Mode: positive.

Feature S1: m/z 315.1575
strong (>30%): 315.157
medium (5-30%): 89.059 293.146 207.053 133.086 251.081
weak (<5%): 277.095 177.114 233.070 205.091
Ion formula probably C19H23O4+. A better scan would help confirm this. Eluted at 3.0 min.

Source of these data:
Source: Homo sapiens
Mass spectrometer: maXis
Study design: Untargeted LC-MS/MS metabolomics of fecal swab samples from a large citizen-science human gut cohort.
Material: feces
Extract: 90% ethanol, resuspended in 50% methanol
Study: AmericanGut3K dataset
Repository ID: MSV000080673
